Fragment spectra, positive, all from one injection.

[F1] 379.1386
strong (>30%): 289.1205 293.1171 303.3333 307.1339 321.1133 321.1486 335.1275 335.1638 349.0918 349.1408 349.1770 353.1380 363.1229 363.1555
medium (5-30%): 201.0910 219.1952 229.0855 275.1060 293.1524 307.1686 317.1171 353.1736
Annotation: Composition C19H23O8+; not identified further. A better scan would help confirm this. Much of the strong signal is not assigned to this ion. Retention 6.9 min.

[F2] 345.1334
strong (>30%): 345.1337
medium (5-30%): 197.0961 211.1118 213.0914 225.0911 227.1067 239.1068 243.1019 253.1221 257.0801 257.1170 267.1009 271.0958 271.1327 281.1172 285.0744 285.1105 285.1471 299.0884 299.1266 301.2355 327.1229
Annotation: Composition C19H21O6+; not identified further. Retention 6.9 min.
Peaks:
- m/z 197.0961 C14H13O+
- m/z 211.1118 C15H15O+
- m/z 213.0914 C14H13O2+
- m/z 225.0911 C15H13O2+
- m/z 227.1067 C15H15O2+
- m/z 239.1068 C16H15O2+
- m/z 243.1019 C15H15O3+
- m/z 253.1221 C17H17O2+
- m/z 271.1327 C17H19O3+
- m/z 281.1172 C18H17O3+
- m/z 327.1229 C19H19O5+
- m/z 345.1337 C19H21O6+ (precursor)

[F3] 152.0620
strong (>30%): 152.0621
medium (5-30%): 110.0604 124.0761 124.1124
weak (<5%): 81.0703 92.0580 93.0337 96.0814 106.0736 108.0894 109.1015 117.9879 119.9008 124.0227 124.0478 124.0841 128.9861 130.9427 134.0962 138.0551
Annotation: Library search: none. Formula: undetermined. Retention 6.9 min.

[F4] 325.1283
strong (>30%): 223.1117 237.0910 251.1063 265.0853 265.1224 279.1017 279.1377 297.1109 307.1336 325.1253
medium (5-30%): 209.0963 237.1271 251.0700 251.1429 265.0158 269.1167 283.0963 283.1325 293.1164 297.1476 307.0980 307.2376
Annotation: Tentative composition C16H21O7+. This ion alone may not settle the call. Retention 7.0 min.

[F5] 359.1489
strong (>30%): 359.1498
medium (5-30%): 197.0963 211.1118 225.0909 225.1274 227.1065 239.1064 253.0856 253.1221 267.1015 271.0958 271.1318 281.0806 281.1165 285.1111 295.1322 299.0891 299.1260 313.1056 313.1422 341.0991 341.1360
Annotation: Composition C20H23O6+; not identified further. A better scan would help confirm this. Retention 7.1 min.

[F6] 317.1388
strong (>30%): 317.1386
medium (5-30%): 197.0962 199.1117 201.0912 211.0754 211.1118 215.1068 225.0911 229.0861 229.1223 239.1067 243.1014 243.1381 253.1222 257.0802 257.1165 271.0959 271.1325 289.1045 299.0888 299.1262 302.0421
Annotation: Composition C18H21O5+; not identified further. Retention 7.1 min.
Peaks:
- m/z 197.0962 C14H13O+
- m/z 199.1117 C14H15O+
- m/z 201.0912 C13H13O2+
- m/z 211.0754 C14H11O2+
- m/z 211.1118 C15H15O+
- m/z 215.1068 C14H15O2+
- m/z 225.0911 C15H13O2+
- m/z 229.0861 C14H13O3+
- m/z 229.1223 C15H17O2+
- m/z 239.1067 C16H15O2+
- m/z 243.1014 C15H15O3+
- m/z 243.1381 C16H19O2+
- m/z 253.1222 C17H17O2+
- m/z 317.1386 C18H21O5+ (precursor)

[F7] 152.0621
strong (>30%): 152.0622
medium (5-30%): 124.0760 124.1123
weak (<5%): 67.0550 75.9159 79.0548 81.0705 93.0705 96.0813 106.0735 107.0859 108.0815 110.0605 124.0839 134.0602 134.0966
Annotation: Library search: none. Formula: undetermined. Retention 7.1 min.

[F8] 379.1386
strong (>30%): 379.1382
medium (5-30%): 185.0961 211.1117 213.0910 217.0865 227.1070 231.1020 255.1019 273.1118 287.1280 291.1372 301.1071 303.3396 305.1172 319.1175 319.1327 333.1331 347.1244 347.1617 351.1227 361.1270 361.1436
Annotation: Composition C19H23O8+; not identified further. Retention 7.1 min.
Peaks:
- m/z 185.0961 C13H13O+
- m/z 211.1117 C15H15O+
- m/z 213.0910 C14H13O2+
- m/z 217.0865 C13H13O3+
- m/z 227.1070 C15H15O2+
- m/z 231.1020 C14H15O3+
- m/z 255.1019 C16H15O3+
- m/z 287.1280 C17H19O4+
- m/z 301.1071 C17H17O5+
- m/z 319.1175 C17H19O6+
- m/z 333.1331 C18H21O6+
- m/z 379.1382 C19H23O8+ (precursor)

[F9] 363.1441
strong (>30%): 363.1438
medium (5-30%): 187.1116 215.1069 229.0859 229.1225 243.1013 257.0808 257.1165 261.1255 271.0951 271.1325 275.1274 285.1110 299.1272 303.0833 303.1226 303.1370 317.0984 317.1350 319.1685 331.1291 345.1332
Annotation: Composition C19H23O7+; not identified further. A better scan would help confirm this. Retention 7.2 min.

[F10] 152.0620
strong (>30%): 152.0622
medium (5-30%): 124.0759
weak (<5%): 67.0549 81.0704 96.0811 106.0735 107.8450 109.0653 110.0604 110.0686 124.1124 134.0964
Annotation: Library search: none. Formula: undetermined. Retention 7.2 min.

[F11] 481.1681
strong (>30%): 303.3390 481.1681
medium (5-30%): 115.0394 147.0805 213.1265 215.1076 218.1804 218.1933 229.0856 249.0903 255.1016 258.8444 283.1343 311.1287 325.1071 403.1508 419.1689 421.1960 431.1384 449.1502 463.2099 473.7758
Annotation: Tentative composition C21H30NaO11+. This ion alone may not settle the call. Retention 7.2 min.

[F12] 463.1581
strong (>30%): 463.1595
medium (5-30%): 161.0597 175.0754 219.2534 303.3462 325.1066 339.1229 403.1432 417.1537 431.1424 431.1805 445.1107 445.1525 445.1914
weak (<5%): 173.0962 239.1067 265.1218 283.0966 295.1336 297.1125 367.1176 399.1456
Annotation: Tentative composition C21H28NaO10+. Retention 7.2 min.
Peaks:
- m/z 161.0597 C10H9O2+
- m/z 173.0962 C12H13O+
- m/z 175.0754 C11H11O2+
- m/z 239.1067 C16H15O2+
- m/z 265.1218 C16H18NaO2+
- m/z 295.1336 C19H19O3+
- m/z 297.1125 C18H17O4+
- m/z 325.1066 C17H18NaO5+
- m/z 417.1537 C20H26NaO8+
- m/z 463.1595 C21H28NaO10+ (precursor)

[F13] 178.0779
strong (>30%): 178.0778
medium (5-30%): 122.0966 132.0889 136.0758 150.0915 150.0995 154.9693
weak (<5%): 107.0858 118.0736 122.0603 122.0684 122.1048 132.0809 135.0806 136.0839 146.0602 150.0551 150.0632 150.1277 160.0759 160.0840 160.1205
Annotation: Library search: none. Formula: undetermined. Retention 7.3 min.

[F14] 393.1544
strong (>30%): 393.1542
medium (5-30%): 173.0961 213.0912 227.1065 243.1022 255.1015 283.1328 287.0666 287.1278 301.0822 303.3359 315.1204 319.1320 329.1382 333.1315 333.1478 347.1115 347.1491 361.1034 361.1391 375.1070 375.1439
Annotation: Composition C20H25O8+; not identified further. Retention 7.3 min.
Peaks:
- m/z 173.0961 C12H13O+
- m/z 213.0912 C14H13O2+
- m/z 227.1065 C15H15O2+
- m/z 243.1022 C15H15O3+
- m/z 255.1015 C16H15O3+
- m/z 283.1328 C18H19O3+
- m/z 287.1278 C17H19O4+
- m/z 329.1382 C19H21O5+
- m/z 347.1491 C19H23O6+
- m/z 375.1439 C20H23O7+
- m/z 393.1542 C20H25O8+ (precursor)

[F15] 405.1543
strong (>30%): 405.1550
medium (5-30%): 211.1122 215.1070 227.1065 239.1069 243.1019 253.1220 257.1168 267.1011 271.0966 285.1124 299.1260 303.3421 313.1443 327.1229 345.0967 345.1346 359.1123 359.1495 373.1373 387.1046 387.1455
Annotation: Ion C21H25O8+, likely [M+H]+ of C21H24O8; structure open. Retention 7.3 min.
Peaks:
- m/z 211.1122 C15H15O+
- m/z 215.1070 C14H15O2+
- m/z 227.1065 C15H15O2+
- m/z 239.1069 C16H15O2+
- m/z 243.1019 C15H15O3+
- m/z 271.0966 C16H15O4+
- m/z 285.1124 C17H17O4+
- m/z 313.1443 C19H21O4+
- m/z 327.1229 C19H19O5+
- m/z 345.0967 C18H17O7+
- m/z 345.1346 C19H21O6+
- m/z 359.1123 C19H19O7+
- m/z 359.1495 C20H23O6+
- m/z 387.1455 C21H23O7+
- m/z 405.1550 C21H25O8+ (precursor)

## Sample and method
Listed for the study as a whole: Synechococcus, environmental samples
Mass spectrometer: Orbitrap QExactive HF
Study design: Interlaboratory comparison of LC-MS/MS analysis of marine dissolved organic matter and algal extracts. Samples include algal extract, a marine DOM mixture, and their mixtures at different ratios, with blanks and QC.
Preparation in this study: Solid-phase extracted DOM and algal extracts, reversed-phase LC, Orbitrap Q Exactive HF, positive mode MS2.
Material: marine DOM
Data set: DOM Interlab-LCMS 2021 - lab15
Tags: DOM, Interlab Study
